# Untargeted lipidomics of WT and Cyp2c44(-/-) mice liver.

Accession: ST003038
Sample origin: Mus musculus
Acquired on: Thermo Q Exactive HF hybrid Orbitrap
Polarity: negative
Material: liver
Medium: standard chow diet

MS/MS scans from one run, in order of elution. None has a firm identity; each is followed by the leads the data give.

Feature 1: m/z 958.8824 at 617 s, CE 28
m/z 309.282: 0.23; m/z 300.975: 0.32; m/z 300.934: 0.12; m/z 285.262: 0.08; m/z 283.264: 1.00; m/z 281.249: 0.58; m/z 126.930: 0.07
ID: Best ion formula, uncertain: C61H116NO6-. (p = 0.54).
Peak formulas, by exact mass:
  281.249 = C18H33O2-
  283.264 = C18H35O2-

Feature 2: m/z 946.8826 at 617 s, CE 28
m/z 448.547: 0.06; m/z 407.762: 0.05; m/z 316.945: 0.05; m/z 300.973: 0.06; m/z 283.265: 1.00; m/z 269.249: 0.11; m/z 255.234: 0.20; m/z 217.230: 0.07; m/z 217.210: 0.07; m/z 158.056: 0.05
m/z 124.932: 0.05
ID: Best ion formula, uncertain: C60H116NO6-. A better scan would help confirm this. (p = 0.88).
Ranked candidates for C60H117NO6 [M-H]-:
  2-[bis(2-octadecanoyloxyethyl)amino]ethyl octadecanoate, CCCCCCCCCCCCCCCCCC(=O)OCCN(CCOC(=O)CCCCCCCCCCCCCCCCC)CCOC(=O)CCCCCCCCCCCCCCCCC (17%)
  none of these (83%)
Peak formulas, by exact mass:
  255.234 = C16H31O2-
  269.249 = C17H33O2-
  283.265 = C18H35O2-

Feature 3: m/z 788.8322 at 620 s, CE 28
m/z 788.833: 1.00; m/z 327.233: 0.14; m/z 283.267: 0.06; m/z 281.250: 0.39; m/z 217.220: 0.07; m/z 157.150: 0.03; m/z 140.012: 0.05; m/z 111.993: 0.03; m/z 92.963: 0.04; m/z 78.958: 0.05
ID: Best ion formula, uncertain: C54H107O2-. What was isolated is the M+1 isotope of that ion.

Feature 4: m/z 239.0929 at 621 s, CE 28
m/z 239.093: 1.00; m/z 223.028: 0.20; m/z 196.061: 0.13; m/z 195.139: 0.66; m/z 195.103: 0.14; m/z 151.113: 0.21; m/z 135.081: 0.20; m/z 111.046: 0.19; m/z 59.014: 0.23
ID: Ion C12H15O5-, likely [M-H]- of C12H16O5; structure open.

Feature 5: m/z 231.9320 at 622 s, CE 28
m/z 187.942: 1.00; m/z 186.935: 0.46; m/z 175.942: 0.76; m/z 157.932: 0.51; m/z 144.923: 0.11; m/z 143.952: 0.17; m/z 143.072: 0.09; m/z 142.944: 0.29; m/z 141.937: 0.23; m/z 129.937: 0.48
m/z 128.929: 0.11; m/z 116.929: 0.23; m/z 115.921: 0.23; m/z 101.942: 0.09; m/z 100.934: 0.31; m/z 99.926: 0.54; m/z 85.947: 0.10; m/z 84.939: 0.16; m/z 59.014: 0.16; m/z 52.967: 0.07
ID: Likely inorganic or metal-containing ion. (p = 0.80)

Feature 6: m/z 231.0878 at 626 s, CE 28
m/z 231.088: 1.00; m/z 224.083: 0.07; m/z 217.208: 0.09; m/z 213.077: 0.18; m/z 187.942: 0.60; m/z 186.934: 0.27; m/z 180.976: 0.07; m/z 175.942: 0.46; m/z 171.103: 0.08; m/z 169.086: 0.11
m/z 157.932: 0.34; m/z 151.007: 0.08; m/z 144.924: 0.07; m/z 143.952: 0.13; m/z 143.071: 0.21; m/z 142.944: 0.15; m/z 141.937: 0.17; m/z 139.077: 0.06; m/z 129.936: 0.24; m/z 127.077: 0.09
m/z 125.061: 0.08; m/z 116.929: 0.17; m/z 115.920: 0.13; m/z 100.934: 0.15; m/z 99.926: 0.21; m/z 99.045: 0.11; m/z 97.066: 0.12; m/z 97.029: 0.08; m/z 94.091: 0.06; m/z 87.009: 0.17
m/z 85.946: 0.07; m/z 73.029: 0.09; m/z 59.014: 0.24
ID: Ion formula C10H15O6-; adduct and structure open. A better scan would help confirm this. Some main peaks are unassigned, so the spectrum may be mixed.

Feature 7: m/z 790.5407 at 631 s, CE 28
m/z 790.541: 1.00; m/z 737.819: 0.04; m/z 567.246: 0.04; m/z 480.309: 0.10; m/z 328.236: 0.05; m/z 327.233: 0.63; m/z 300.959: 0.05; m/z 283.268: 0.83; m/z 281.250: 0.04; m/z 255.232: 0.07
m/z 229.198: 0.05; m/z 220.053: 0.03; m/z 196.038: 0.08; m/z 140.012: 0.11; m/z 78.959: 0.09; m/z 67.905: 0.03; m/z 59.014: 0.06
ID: Ion formula C45H77NO8P-; adduct and structure open. Class: Glycerophospholipids. (p = 1.00).
Peak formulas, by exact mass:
  59.014 = C2H3O2-
  78.959 = O3P-
  140.012 = C2H7NO4P-
  196.038 = C5H11NO5P-
  281.250 = C18H33O2-
  327.233 = C22H31O2-
  480.309 = C23H47NO7P-
  790.541 = precursor

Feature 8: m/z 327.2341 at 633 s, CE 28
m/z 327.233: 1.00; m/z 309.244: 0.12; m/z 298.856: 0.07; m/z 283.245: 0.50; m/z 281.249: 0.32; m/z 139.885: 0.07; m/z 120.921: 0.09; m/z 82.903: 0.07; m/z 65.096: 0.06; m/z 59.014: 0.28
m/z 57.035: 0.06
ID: Ion formula C22H31O2-; adduct and structure open. Possibly formed in the source.

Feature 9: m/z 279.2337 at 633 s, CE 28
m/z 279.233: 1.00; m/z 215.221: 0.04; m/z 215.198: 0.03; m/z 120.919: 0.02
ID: Best ion formula, uncertain: C18H31O2-. Possibly formed in the source.

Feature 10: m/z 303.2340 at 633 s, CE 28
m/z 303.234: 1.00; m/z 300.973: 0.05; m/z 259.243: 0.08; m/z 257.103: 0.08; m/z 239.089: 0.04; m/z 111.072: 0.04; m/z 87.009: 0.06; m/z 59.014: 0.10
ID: Ion formula C20H31O2-; adduct and structure open. A better scan would help confirm this.

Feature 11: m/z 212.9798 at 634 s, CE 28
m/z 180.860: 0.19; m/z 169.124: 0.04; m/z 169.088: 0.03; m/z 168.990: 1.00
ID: [M-H]- of C4HF7O2; best candidate, uncertain: PFBA, O=C(O)C(F)(F)C(F)(F)C(F)(F)F. Class: Alkyl halides. (p = 0.58).
Ranked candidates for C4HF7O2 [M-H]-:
  PFBA, O=C(O)C(F)(F)C(F)(F)C(F)(F)F (58%)
  none of these (42%)
Peak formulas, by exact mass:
  168.990 = C3F7- (CO2 lost)

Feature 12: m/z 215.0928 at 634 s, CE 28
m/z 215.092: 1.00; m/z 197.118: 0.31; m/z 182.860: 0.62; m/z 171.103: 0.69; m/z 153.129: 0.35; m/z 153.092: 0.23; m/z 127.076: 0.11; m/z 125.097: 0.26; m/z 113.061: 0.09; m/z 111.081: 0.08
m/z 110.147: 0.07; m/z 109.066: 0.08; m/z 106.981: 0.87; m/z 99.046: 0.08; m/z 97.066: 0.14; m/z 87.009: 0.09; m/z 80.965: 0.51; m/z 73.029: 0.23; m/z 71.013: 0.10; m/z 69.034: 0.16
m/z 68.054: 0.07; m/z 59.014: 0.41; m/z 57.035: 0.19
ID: Ion formula C10H15O5-; adduct and structure open. (p = 1.00) The spectrum may be mixed.
Peak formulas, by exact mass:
  57.035 = C3H5O-
  59.014 = C2H3O2-
  69.034 = C4H5O-
  71.013 = C3H3O2-
  73.029 = C3H5O2-
  87.009 = C3H3O3-
  97.066 = C6H9O-
  99.046 = C5H7O2-
  109.066 = C7H9O-
  111.081 = C7H11O-
  113.061 = C6H9O2-
  125.097 = C8H13O- (C2H2O4 lost)
  127.076 = C7H11O2- (C3H4O3 lost)
  153.092 = C9H13O2- (CH2O3 lost)
  171.103 = C9H15O3- (CO2 lost)
  215.092 = precursor

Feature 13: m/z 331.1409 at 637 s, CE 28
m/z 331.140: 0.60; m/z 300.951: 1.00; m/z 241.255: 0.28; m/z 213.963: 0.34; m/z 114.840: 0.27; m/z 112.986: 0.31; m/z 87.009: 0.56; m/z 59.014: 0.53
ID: Best ion formula, uncertain: C15H23O8-. A better scan would help confirm this.

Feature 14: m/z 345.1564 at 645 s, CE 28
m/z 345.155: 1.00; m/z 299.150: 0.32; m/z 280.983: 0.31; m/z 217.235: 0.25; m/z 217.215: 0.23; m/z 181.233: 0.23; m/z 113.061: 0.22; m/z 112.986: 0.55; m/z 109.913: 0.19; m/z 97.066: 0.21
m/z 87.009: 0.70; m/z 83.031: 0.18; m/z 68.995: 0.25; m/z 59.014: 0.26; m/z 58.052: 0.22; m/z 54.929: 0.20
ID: Best ion formula, uncertain: C16H25O8-.

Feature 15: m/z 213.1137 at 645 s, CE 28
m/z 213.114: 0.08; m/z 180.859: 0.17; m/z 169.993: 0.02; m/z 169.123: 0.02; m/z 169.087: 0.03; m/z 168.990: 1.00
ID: Best ion formula, uncertain: C11H17O4-. Another ion of the same compound would help confirm this. Some main peaks are unassigned, so the spectrum may be mixed. The spectrum may be mixed.

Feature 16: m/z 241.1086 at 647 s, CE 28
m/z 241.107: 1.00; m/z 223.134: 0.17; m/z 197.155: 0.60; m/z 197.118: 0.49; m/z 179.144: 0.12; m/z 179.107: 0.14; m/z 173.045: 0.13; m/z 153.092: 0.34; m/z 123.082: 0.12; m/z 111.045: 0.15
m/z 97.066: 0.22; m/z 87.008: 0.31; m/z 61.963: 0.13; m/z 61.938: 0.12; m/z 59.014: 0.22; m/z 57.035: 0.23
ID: Best ion formula, uncertain: C12H17O5-. (p = 0.83) The spectrum may be mixed.
Peak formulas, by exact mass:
  57.035 = C3H5O-
  59.014 = C2H3O2-
  87.008 = C3H3O3-
  97.066 = C6H9O-
  111.045 = C6H7O2-
  123.082 = C8H11O-
  153.092 = C9H13O2- (C3H4O3 lost)
  173.045 = C7H9O5- (C5H8 lost)
  179.107 = C11H15O2- (CH2O3 lost)
  197.118 = C11H17O3- (CO2 lost)
  241.107 = precursor
